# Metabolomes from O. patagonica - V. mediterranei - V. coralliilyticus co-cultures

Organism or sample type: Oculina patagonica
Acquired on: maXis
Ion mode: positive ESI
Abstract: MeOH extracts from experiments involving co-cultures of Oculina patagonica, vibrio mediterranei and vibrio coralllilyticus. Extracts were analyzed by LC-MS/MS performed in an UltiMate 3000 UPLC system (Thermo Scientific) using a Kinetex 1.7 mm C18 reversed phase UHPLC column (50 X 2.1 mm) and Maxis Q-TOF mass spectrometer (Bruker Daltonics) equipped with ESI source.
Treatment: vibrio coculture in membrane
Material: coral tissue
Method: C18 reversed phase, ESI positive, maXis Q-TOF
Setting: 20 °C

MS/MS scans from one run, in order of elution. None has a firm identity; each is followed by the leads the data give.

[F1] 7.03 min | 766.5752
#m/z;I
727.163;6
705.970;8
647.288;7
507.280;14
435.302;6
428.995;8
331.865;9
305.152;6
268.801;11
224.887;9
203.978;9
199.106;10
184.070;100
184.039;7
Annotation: Tentative composition C44H81NO7P+.

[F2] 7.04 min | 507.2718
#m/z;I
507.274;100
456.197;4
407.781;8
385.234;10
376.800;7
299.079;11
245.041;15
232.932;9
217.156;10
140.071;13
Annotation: Tentative composition C29H40NaO6+. Another ion of the same compound would help confirm this.

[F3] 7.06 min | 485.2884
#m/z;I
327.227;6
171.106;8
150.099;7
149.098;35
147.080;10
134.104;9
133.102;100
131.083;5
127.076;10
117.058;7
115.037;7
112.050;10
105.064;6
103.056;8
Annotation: [M+H]+ of C29H40O6, probably CCCc1ccc(C2OC(C(O)CO)C3OC(c4ccc(CCC)cc4)OC(CCC)C3O2)cc1. Estimated probability 0.83.
Candidates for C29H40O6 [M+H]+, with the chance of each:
  CCCc1ccc(C2OC(C(O)CO)C3OC(c4ccc(CCC)cc4)OC(CCC)C3O2)cc1, p=0.83
  none of these, p=0.17
Fragment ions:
  147.080 C10H11O+
  133.102 C10H13+
  127.076 C7H11O2+

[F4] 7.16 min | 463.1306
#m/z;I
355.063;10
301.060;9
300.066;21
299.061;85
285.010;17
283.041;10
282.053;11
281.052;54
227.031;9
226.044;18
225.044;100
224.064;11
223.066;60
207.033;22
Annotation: No confident formula. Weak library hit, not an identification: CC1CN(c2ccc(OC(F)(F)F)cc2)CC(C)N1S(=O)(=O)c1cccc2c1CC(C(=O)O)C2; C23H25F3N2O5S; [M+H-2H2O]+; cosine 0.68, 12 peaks.

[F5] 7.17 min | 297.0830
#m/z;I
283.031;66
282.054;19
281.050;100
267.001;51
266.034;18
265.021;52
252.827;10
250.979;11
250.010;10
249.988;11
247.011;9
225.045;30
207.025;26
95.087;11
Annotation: Reads as siloxane background ion. Estimated probability 0.95.

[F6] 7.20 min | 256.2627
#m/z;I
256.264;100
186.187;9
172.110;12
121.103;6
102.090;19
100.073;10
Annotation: Tentative composition C16H34NO+. This scan alone may not settle the call.

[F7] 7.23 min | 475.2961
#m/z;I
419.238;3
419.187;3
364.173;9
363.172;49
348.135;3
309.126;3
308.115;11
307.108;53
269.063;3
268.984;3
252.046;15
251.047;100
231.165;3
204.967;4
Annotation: Ion C28H44O4P+, likely [M+H]+ of C28H43O4P; structure open. Estimated probability 0.88.
Candidates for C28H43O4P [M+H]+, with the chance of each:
  bis(2,4-ditert-butylphenyl) hydrogen phosphate, CC(C)(C)c1ccc(OP(=O)(O)Oc2ccc(C(C)(C)C)cc2C(C)(C)C)c(C(C)(C)C)c1, p=0.30
  bis(2,6-ditert-butylphenyl) hydrogen phosphate, CC(C)(C)c1cccc(C(C)(C)C)c1OP(=O)(O)Oc1c(C(C)(C)C)cccc1C(C)(C)C, p=0.07
  CC(C)(C)CC(C)(C)c1ccc(OP(=O)(O)Oc2ccc(C(C)(C)CC(C)(C)C)cc2)cc1, p=0.04
  bis(3,5-ditert-butylphenyl) hydrogen phosphate, CC(C)(C)c1cc(OP(=O)(O)Oc2cc(C(C)(C)C)cc(C(C)(C)C)c2)cc(C(C)(C)C)c1, p=0.03
  none of these, p=0.56
Fragment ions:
  363.172 C20H28O4P+ loss of C8H16
  307.108 C16H20O4P+ loss of C12H24
  251.047 C12H12O4P+

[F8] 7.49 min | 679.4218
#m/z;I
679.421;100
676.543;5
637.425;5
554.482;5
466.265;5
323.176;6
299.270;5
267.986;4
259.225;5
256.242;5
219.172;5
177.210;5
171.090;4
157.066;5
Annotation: Tentative composition C39H60NaO8+. Another ion of the same compound would help confirm this.

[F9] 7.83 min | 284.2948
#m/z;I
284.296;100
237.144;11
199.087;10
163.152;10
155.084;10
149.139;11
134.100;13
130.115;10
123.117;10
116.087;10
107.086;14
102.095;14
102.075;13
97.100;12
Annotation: Tentative composition C18H38NO+.

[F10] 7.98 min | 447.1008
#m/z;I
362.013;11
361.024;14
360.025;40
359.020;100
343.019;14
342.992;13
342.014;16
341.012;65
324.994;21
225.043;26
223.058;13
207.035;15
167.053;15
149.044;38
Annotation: Reads as siloxane background ion. This scan alone may not settle the call. Estimated probability 0.93.

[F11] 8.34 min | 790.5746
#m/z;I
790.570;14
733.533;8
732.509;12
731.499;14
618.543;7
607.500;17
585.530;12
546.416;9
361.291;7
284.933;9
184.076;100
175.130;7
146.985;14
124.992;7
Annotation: Probably PC O-38:6;O, C46H82NO8P, as [M+H-H2O]+. This scan alone may not settle the call. Estimated probability 0.70.
Fragment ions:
  790.570 precursor
  731.499 C43H72O7P+ loss of C3H9N
  618.543 C39H72NO4+ loss of C7H9O3P
  361.291 C27H37+
  184.076 C12H10NO+
  146.985 C4H4O4P+

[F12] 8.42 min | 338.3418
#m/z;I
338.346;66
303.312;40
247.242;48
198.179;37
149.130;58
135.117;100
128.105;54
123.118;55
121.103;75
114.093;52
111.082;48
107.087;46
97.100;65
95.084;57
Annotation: Low-mass fragments fit 111.082 C7H11O+, 107.087 C8H11+. No confident formula. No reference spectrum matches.

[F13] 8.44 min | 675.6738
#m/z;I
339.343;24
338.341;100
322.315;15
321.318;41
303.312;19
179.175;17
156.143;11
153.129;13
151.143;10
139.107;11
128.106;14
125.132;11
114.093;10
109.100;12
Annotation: Tentative composition C44H87N2O2+. Another ion of the same compound would help confirm this. Much of the strong signal is not assigned to this ion.

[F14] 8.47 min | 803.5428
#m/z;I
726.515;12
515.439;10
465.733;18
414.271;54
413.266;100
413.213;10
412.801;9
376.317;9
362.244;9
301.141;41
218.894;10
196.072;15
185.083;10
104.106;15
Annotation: Tentative composition C48H76NaO8+. Estimated probability 0.90.

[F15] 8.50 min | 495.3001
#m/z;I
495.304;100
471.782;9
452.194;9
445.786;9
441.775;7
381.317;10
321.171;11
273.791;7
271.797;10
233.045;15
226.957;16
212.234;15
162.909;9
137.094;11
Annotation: The ion is C29H45NaO3P+. Another ion of the same compound would help confirm this.
